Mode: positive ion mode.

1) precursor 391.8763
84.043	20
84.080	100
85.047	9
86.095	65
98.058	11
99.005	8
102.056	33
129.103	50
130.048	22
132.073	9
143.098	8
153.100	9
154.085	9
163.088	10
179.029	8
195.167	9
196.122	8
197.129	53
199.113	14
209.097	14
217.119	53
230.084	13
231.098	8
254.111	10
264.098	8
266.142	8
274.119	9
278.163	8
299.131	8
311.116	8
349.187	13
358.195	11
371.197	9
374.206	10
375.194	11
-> By mass alone: 129.103 C6H13N2O+, 102.056 C4H8NO2+, 84.080 C5H10N+. RT = 1.8 min

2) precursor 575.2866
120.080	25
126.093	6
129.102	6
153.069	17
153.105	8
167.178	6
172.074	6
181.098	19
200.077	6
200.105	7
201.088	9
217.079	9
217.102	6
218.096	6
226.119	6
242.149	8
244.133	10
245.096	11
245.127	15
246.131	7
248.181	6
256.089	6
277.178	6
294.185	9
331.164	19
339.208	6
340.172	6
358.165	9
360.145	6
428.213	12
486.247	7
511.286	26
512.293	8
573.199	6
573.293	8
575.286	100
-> Composition C27H39N6O8+; not identified further. Likely class: Polypeptides. A better scan would help confirm this. RT = 1.8 min.
Fragment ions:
  575.286 = C27H39N6O8+ (precursor)
  486.247 = C25H34N4O6+•
  428.213 = C18H30N5O7+
  360.145 = C19H22NO6+
  358.165 = C20H24NO5+
  339.208 = C21H27N2O2+
  331.164 = C18H23N2O4+
  294.185 = C20H24NO+
  277.178 = C13H21N6O+
  245.096 = C18H13O+
  244.133 = C15H18NO2+
  242.149 = C11H20N3O3+
  226.119 = C10H16N3O3+
  218.096 = C16H12N+
  217.102 = C17H13+
  181.098 = C9H13N2O2+
  153.069 = C12H9+
  129.102 = C6H13N2O+
  120.080 = C8H10N+

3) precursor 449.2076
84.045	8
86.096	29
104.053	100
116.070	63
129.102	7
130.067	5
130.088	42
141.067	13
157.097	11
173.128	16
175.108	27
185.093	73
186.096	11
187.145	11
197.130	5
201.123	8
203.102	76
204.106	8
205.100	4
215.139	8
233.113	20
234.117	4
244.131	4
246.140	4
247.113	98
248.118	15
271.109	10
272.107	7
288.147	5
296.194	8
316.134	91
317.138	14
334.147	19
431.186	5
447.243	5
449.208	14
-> [M+H]+ of C18H32N4O7S; probably CSCCC(NC(=O)C(NC(=O)C(N)C(C)O)C(C)O)C(=O)N1CCCC1C(=O)O or a near isomer. Likely class: Carboxylic acids and derivatives. RT = 1.8 min.
Fragment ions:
  449.208 = C18H33N4O7S+ (precursor)
  316.134 = C13H22N3O4S+
  272.107 = C11H18N3O3S+
  271.109 = C15H15N2O3+
  247.113 = C10H19N2O3S+
  233.113 = C9H17N2O5+
  215.139 = C10H19N2O3+
  205.100 = C8H17N2O2S+
  203.102 = C8H15N2O4+
  201.123 = C9H17N2O3+
  187.145 = C9H19N2O2+
  185.093 = C8H13N2O3+
  175.108 = C7H15N2O3+
  173.128 = C8H17N2O2+
  157.097 = C7H13N2O2+
  141.067 = C6H9N2O2+
  129.102 = C6H13N2O+
  116.070 = C5H10NO2+
  104.053 = C4H10NS+
  86.096 = C5H12N+
  84.045 = C4H6NO+
Ranked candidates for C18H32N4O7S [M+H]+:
  CSCCC(NC(=O)C(NC(=O)C(N)C(C)O)C(C)O)C(=O)N1CCCC1C(=O)O (77%)
  something else (23%)

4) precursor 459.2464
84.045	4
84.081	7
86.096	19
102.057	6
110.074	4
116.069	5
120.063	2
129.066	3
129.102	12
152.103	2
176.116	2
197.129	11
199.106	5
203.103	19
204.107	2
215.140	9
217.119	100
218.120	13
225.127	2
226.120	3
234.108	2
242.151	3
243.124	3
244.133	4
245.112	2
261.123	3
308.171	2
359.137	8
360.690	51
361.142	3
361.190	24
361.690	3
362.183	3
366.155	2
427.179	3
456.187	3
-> Ion C20H35N4O8+, likely [M+H]+ of C20H34N4O8; structure open. RT = 1.8 min.
Fragment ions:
  244.133 = C15H18NO2+
  217.119 = C9H17N2O4+
  215.140 = C10H19N2O3+
  203.103 = C8H15N2O4+
  197.129 = C10H17N2O2+
  129.102 = C6H13N2O+
  86.096 = C5H12N+
  84.081 = C5H10N+
Ranked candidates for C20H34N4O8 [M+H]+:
  CCC(C)C(NC(=O)C(N)CCC(=O)O)C(=O)N1CCCC1C(=O)NC(C(=O)O)C(C)O (in silico) (9%)
  CC(C)CC(NC(=O)C(N)CCC(=O)O)C(=O)N1CCCC1C(=O)NC(C(=O)O)C(C)O (in silico) (3%)
  something else (88%)

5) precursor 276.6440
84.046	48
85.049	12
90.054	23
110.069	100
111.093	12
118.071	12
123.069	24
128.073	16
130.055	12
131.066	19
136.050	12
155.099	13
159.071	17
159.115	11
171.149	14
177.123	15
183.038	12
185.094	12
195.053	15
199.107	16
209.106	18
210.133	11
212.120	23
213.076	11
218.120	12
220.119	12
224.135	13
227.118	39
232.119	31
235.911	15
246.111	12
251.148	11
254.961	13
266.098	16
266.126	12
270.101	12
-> No annotation. RT = 1.8 min

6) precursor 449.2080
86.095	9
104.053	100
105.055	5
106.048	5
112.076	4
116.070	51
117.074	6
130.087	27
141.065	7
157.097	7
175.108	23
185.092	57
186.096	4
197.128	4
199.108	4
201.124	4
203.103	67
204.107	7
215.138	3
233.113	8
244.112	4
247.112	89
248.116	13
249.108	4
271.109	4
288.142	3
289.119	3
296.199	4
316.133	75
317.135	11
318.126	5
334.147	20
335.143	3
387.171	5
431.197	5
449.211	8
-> [M+H]+ of C18H32N4O7S; probably CSCCC(NC(=O)C(NC(=O)C(N)C(C)O)C(C)O)C(=O)N1CCCC1C(=O)O or a near isomer. Likely class: Carboxylic acids and derivatives. RT = 1.8 min.
Fragment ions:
  449.211 = C18H33N4O7S+ (precursor)
  431.197 = C18H31N4O6S+ loss of H2O
  387.171 = C16H27N4O5S+ loss of C2H6O2
  318.126 = C16H20N3O2S+
  316.133 = C13H22N3O4S+
  249.108 = C9H17N2O6+
  247.112 = C10H19N2O3S+
  233.113 = C9H17N2O5+
  203.103 = C8H15N2O4+
  197.128 = C10H17N2O2+
  185.092 = C8H13N2O3+
  175.108 = C7H15N2O3+
  157.097 = C7H13N2O2+
  130.087 = C6H12NO2+
  116.070 = C5H10NO2+
  112.076 = C6H10NO+
  104.053 = C4H10NS+
Ranked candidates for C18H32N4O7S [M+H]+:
  CSCCC(NC(=O)C(NC(=O)C(N)C(C)O)C(C)O)C(=O)N1CCCC1C(=O)O (78%)
  something else (22%)

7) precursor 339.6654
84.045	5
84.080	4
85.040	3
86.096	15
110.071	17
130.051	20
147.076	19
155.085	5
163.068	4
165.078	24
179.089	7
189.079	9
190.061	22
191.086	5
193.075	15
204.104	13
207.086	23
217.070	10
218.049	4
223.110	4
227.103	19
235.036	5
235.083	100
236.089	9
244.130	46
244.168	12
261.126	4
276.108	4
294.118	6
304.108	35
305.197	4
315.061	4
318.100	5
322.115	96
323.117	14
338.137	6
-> By mass alone: 130.051 C5H8NO3+, 86.096 C5H12N+, 84.045 C4H6NO+. RT = 1.8 min

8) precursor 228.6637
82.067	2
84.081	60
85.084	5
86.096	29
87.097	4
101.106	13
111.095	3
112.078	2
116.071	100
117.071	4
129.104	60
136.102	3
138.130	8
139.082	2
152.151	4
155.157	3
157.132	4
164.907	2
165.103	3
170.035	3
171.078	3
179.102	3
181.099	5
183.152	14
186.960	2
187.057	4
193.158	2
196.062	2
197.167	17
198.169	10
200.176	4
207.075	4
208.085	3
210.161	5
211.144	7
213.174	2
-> No annotation. RT = 1.8 min

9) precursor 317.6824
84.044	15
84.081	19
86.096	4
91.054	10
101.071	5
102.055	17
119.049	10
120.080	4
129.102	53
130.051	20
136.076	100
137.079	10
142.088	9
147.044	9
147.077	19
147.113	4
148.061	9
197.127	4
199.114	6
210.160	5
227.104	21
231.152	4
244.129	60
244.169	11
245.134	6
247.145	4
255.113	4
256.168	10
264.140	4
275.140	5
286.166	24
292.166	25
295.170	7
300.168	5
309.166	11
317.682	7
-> By mass alone: 102.055 C4H8NO2+, 91.054 C7H7+, 84.081 C5H10N+, 84.044 C4H6NO+. RT = 1.9 min

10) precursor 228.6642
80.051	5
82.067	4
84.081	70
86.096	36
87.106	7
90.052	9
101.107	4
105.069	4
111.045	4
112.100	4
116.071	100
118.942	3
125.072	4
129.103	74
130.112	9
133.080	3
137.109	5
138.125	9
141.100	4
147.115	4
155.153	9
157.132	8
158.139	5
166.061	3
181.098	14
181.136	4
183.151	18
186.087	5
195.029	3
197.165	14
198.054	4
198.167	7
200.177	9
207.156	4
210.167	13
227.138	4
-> No confident match or formula. RT = 1.8 min

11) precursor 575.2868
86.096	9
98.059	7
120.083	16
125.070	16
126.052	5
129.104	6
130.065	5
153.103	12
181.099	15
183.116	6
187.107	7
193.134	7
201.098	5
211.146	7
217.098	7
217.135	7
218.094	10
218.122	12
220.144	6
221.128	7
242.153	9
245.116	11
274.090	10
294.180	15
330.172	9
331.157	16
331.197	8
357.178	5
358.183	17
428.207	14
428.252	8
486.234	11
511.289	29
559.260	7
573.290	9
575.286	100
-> Best ion formula, uncertain: C27H39N6O8+. Likely class: Polypeptides. A better scan would help confirm this. RT = 1.8 min.
Fragment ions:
  575.286 = C27H39N6O8+ (precursor)
  486.234 = C24H32N5O6+ loss of C3H7NO2
  428.252 = C19H34N5O6+
  357.178 = C15H25N4O6+
  331.197 = C14H27N4O5+
  331.157 = C8H23N6O8+
  330.172 = C19H24NO4+
  274.090 = C9H14N4O6+•
  221.128 = C12H17N2O2+
  220.144 = C12H18N3O+
  218.094 = C13H14O3+•
  217.135 = C13H17N2O+
  217.098 = C12H13N2O2+
  201.098 = C7H13N4O3+
  193.134 = C11H17N2O+
  183.116 = C14H15+
  153.103 = C8H13N2O+
  130.065 = C9H8N+
  98.059 = C5H8NO+
  86.096 = C5H12N+

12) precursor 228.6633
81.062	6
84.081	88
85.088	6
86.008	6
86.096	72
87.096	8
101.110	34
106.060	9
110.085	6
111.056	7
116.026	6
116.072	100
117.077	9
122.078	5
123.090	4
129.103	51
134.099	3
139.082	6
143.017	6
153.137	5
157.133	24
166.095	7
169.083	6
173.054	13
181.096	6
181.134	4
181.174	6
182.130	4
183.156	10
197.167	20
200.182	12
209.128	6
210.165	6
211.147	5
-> Unassigned. RT = 1.8 min

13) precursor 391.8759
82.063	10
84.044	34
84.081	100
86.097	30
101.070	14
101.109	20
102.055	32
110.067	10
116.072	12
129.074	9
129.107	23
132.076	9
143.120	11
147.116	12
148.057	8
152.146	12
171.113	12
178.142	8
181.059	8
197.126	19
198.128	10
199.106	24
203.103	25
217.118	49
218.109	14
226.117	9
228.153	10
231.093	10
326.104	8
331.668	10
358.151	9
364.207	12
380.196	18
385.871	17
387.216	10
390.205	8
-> By mass alone: 102.055 C4H8NO2+, 101.070 C4H9N2O+, 86.097 C5H12N+, 84.081 C5H10N+, 84.044 C4H6NO+. RT = 1.8 min

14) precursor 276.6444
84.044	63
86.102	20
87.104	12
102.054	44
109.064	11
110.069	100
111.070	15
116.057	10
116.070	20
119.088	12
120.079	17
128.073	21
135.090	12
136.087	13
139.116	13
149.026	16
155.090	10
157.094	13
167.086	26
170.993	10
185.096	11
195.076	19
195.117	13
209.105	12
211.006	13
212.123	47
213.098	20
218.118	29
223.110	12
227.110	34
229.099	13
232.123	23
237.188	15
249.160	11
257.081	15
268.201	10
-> Unknown. RT = 1.8 min

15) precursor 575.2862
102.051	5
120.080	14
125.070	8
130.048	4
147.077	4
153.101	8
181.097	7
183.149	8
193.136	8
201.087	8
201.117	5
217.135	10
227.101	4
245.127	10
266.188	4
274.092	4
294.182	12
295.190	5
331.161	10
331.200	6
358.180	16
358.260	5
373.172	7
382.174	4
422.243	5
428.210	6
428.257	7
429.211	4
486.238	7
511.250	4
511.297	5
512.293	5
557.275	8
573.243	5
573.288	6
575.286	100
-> Tentatively NC(=O)CCC(NC(=O)C1CCCN1C(=O)C1CCCN1C(=O)C(N)Cc1ccccc1)C(=O)NC(CO)C(=O)O or a related isomer (C27H38N6O8, [M+H]+). Likely class: Polypeptides. A better scan would help confirm this. RT = 1.8 min.
Fragment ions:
  575.286 = C27H39N6O8+ (precursor)
  557.275 = C27H37N6O7+ loss of H2O
  511.250 = C22H35N6O8+ loss of C5H4
  428.257 = C24H34N3O4+
  422.243 = C25H32N3O3+
  373.172 = C15H25N4O7+
  358.180 = C24H24NO2+
  331.161 = C13H23N4O6+
  294.182 = C15H24N3O3+
  217.135 = C13H17N2O+
  201.087 = C8H13N2O4+
  183.149 = C10H19N2O+
  181.097 = C9H13N2O2+
  153.101 = C8H13N2O+
  147.077 = C5H11N2O3+
Ranked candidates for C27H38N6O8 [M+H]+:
  NC(=O)CCC(NC(=O)C1CCCN1C(=O)C1CCCN1C(=O)C(N)Cc1ccccc1)C(=O)NC(CO)C(=O)O (66%)
  something else (34%)

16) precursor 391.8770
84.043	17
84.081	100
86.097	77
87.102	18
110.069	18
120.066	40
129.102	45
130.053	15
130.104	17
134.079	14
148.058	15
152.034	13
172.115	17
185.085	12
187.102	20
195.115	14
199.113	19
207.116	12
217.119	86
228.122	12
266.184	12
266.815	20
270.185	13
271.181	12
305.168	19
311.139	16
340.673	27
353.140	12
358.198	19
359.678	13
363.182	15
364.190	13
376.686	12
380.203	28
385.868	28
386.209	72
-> By mass alone: 120.066 C4H10NO3+, 86.097 C5H12N+, 84.081 C5H10N+. RT = 1.8 min

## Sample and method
Species: Escherichia coli
MS platform: maXis 4G
Preparation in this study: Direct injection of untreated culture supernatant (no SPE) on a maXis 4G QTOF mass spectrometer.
Sample: extract: untreated, no SPE; setting: American Gut bloom isolates; method: direct injection, maXis 4G; material: culture supernatant
Project: AMG Bloom Attack untreated supernatant
